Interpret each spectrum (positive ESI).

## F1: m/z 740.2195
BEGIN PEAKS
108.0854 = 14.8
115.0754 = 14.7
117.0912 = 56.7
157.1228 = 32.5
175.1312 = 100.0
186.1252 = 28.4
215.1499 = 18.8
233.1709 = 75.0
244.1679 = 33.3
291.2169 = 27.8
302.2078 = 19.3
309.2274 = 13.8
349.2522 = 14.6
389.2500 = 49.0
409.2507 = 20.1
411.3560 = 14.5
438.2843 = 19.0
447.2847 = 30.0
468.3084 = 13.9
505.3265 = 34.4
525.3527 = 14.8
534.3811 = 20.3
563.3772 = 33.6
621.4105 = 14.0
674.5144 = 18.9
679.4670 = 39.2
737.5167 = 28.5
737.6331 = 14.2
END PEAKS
Fragments with one fitting formula: 117.0912 C6H13O2+, 115.0754 C6H11O2+. No formula scored well. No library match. RT 11.5 min.

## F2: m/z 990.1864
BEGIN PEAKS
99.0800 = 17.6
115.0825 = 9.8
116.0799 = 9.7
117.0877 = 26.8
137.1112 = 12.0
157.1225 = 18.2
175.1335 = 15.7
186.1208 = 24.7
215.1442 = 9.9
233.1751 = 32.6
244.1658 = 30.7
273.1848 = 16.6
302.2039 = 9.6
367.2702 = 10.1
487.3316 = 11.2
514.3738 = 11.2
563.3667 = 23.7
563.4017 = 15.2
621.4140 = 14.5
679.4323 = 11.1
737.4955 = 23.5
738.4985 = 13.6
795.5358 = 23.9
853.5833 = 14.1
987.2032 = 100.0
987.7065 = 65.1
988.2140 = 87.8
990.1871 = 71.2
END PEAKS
Fragments with one fitting formula: 157.1225 C9H17O2+. No formula scored well. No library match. RT 12.2 min.

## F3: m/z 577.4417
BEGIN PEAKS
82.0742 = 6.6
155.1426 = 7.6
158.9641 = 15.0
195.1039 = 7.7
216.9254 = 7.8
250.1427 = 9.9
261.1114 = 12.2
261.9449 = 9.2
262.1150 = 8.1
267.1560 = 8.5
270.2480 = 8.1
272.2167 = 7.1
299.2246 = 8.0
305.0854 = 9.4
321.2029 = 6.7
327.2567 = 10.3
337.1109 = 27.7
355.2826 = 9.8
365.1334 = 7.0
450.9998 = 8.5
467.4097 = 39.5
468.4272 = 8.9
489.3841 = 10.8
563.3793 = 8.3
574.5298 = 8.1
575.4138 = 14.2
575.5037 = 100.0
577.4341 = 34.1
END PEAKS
Tentative composition C33H62NaO6+. Another ion of the same compound would help confirm this. Some main peaks are unassigned, so the spectrum may be mixed. RT 13.0 min.

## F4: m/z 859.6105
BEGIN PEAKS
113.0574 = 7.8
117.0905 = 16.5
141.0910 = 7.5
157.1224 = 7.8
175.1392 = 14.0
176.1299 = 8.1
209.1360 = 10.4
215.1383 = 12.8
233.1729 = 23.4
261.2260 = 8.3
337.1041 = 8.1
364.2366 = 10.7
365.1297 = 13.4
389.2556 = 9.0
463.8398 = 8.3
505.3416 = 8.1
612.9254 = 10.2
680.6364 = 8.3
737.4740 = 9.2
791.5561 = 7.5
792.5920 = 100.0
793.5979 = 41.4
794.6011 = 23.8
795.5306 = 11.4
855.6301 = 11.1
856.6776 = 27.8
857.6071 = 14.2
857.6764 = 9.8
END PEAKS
Fragments with one fitting formula: 157.1224 C9H17O2+, 141.0910 C8H13O2+. No formula scored well. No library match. RT 11.9 min.

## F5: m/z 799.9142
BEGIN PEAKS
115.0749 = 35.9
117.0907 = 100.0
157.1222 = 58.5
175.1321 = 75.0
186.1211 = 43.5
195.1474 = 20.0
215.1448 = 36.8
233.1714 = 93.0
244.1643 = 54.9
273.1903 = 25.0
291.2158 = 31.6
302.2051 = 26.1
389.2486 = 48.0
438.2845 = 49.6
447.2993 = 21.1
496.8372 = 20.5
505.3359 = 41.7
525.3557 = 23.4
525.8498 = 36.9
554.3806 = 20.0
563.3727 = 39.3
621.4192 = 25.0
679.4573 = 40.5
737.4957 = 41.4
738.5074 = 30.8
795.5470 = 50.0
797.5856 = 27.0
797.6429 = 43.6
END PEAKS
Fragments with one fitting formula: 157.1222 C9H17O2+, 117.0907 C6H13O2+. No formula scored well. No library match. RT 12.5 min.

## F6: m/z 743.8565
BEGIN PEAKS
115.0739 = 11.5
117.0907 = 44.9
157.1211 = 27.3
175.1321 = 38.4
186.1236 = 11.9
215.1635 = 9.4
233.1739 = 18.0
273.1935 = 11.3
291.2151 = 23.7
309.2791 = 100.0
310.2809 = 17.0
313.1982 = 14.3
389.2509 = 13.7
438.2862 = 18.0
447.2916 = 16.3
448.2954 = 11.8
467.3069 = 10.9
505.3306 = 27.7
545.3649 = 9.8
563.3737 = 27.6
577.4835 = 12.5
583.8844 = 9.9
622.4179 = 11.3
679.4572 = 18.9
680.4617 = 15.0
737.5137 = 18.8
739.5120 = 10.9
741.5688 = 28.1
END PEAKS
Fragments with one fitting formula: 117.0907 C6H13O2+. No formula scored well. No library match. RT 11.5 min.

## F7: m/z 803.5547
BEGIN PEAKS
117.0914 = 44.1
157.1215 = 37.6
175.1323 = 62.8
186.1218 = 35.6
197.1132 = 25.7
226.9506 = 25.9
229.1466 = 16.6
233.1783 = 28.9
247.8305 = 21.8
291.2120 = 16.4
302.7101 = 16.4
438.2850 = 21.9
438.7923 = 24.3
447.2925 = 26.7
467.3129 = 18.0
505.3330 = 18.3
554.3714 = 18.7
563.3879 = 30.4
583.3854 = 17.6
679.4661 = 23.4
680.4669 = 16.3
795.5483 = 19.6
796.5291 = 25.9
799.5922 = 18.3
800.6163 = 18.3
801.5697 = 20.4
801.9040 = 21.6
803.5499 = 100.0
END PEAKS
Fragments with one fitting formula: 117.0914 C6H13O2+. No formula scored well. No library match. RT 12.2 min.

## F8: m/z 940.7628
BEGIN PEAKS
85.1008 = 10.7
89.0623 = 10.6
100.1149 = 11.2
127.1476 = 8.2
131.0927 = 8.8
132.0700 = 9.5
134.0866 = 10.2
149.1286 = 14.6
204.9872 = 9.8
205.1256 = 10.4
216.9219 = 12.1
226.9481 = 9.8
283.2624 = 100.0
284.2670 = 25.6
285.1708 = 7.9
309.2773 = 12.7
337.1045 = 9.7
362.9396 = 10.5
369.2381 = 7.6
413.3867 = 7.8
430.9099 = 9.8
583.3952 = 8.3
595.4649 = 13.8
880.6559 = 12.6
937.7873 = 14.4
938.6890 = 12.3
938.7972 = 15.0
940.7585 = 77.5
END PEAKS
Fragments with one fitting formula: 127.1476 C9H19+, 85.1008 C6H13+. No formula scored well. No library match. RT 12.8 min.

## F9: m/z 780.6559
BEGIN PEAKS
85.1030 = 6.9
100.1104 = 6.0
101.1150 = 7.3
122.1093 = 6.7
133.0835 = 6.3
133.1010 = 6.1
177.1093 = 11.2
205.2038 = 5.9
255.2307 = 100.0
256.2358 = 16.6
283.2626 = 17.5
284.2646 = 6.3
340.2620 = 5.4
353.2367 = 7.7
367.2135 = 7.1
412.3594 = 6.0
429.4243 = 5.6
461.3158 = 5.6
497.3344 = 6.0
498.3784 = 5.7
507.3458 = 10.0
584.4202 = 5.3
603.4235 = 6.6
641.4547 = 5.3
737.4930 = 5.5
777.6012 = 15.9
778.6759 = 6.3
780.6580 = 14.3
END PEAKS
Fragments with one fitting formula: 133.1010 C10H13+. No formula scored well. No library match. RT 12.2 min.

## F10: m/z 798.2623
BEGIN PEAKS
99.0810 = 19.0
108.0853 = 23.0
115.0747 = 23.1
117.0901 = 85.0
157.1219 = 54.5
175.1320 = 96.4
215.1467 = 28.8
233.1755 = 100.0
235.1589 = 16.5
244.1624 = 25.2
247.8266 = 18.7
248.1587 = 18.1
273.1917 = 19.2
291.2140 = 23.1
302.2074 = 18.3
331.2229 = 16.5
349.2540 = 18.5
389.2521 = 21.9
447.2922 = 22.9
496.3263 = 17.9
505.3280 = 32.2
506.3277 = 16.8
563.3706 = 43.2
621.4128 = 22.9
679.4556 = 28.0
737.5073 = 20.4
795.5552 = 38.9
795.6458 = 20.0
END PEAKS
Fragments with one fitting formula: 157.1219 C9H17O2+, 99.0810 C6H11O+. No formula scored well. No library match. RT 12.4 min.

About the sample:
Species: Homo sapiens
Instrument: maXis
Study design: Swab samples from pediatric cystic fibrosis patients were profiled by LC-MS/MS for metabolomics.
Clinical group: pediatric cystic fibrosis
Method: maXis LC-MS/MS
Study: Pediatric CF samples
Keywords: Cystic fibrosis, pediatric
